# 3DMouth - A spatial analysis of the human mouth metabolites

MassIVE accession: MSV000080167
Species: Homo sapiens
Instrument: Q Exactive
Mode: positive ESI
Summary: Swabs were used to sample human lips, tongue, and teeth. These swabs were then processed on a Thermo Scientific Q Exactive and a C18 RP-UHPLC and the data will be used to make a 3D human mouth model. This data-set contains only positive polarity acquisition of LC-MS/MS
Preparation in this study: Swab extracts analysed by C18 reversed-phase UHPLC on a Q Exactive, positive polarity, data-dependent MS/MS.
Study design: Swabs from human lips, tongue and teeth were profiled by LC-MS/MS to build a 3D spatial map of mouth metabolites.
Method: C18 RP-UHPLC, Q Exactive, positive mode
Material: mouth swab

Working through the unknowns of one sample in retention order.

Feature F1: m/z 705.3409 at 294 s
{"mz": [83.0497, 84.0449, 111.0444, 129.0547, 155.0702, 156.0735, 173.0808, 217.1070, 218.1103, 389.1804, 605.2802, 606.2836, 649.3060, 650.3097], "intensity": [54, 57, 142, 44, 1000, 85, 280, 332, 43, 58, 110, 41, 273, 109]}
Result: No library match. No confident formula. Small ions: 84.0449 C4H6NO+, 83.0497 C5H7O+.

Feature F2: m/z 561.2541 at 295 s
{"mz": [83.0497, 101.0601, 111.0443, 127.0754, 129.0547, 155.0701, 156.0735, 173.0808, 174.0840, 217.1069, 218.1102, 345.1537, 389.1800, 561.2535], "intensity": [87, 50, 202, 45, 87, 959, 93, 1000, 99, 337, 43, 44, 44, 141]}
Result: Tentative composition C26H41O13+. Another ion of the same compound would help confirm this. Confidence 0.78.

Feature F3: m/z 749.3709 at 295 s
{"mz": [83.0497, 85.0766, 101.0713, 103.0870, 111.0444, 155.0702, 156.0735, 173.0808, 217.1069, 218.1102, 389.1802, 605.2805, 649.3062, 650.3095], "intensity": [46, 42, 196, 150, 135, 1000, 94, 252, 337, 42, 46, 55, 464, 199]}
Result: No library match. No confident formula. Small ions: 103.0870 C4H11N2O+, 101.0713 C4H9N2O+.

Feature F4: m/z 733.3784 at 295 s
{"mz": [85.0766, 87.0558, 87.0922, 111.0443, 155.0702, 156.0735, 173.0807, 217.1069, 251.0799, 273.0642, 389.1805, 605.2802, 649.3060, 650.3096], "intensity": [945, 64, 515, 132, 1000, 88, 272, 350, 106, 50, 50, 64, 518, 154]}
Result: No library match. No confident formula. Small ions: 87.0922 C4H11N2+, 87.0558 C3H7N2O+, 85.0766 C4H9N2+.

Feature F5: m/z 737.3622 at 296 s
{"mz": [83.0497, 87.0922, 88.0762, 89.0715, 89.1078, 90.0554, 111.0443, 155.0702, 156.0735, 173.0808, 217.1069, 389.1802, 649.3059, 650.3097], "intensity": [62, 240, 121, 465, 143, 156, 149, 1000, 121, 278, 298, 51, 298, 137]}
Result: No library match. No confident formula. Small ions: 90.0554 C3H8NO2+, 89.0715 C3H9N2O+, 87.0922 C4H11N2+.

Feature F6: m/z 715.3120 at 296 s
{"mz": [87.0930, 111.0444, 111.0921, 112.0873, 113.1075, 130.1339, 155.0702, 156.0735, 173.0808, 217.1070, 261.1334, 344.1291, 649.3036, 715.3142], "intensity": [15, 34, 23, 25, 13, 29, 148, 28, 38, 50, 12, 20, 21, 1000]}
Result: Tentative composition C32H52NaO16+. Another ion of the same compound would help confirm this. Confidence 0.81.

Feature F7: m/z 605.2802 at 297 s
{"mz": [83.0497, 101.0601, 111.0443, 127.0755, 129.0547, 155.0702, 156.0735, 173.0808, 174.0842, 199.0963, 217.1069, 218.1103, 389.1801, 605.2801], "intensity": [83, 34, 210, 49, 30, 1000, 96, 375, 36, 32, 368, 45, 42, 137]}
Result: Ion C28H45O14+, likely [M+H]+ of C28H44O14; structure open. Confidence 0.71.

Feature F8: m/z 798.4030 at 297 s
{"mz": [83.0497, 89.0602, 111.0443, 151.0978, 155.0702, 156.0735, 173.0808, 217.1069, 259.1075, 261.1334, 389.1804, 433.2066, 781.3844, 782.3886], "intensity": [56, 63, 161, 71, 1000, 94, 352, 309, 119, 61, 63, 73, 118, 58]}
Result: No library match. No confident formula. Small ions: 89.0602 C4H9O2+, 83.0497 C5H7O+.

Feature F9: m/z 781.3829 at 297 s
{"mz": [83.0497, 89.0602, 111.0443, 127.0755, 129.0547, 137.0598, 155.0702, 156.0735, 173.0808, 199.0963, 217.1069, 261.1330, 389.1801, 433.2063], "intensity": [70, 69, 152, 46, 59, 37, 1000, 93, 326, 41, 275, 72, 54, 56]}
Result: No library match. No confident formula. Small ions: 89.0602 C4H9O2+, 83.0497 C5H7O+.

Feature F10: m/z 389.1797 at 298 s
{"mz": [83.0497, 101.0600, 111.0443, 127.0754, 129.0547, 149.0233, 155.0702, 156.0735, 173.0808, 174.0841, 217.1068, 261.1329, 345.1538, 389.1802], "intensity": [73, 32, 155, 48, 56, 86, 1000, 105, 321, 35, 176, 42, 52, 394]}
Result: Fragments: 217.1068 C10H17O5+, 173.0808 C8H13O4+, 149.0233 C8H5O3+, 129.0547 C6H9O3+, 111.0443 C6H7O2+, 83.0497 C5H7O+. [M+H]+ of C18H28O9; best candidate, uncertain: 1,4,7,14,17-pentaoxacyclotricosane-8,13,18,23-tetrone, O=C1CCCCC(=O)OCCOC(=O)CCCCC(=O)OCCOCCO1. Confidence 0.65.
Candidates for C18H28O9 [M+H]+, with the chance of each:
1,4,7,14,17-pentaoxacyclotricosane-8,13,18,23-tetrone, O=C1CCCCC(=O)OCCOC(=O)CCCCC(=O)OCCOCCO1, p=65%
none of these, p=35%

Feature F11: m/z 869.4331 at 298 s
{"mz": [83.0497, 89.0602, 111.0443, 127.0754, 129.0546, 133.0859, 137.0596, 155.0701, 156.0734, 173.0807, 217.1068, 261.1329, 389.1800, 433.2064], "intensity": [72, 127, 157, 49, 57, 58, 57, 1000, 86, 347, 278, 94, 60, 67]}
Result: Tentative composition C40H69O20+. Another ion of the same compound would help confirm this. Confidence 0.69.

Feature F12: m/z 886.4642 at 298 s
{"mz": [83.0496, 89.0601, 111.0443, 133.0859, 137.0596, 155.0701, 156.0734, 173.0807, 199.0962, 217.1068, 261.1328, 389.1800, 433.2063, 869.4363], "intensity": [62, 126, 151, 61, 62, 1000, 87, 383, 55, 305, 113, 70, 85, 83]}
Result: Tentative composition C40H72NO20+. Confidence 0.84.

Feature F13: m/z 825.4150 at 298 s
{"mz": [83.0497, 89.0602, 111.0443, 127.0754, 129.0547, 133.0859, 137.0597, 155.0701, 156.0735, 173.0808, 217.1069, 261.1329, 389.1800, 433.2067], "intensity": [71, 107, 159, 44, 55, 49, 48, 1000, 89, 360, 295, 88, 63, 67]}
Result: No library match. No confident formula. Small ions: 89.0602 C4H9O2+, 83.0497 C5H7O+.

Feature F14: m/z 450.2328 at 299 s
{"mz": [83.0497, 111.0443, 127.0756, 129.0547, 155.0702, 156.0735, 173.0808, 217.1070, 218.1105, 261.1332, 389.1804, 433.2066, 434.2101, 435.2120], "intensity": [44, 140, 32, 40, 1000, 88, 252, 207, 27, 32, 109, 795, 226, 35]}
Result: Likely 1,4,7,14,17,20-hexaoxacyclohexacosane-8,13,21,26-tetrone, O=C1CCCCC(=O)OCCOCCOC(=O)CCCCC(=O)OCCOCCO1 (C20H32O10, [M+NH4]+). Confidence 0.74.
Candidates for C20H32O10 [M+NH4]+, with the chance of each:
1,4,7,14,17,20-hexaoxacyclohexacosane-8,13,21,26-tetrone, O=C1CCCCC(=O)OCCOCCOC(=O)CCCCC(=O)OCCOCCO1, p=74%
none of these, p=26%

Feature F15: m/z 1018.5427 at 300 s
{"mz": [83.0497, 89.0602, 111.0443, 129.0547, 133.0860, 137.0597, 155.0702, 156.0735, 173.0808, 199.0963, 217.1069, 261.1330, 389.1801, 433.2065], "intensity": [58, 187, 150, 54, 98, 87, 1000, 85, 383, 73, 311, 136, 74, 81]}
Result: Tentative composition C46H84NO23+. Confidence 0.58.
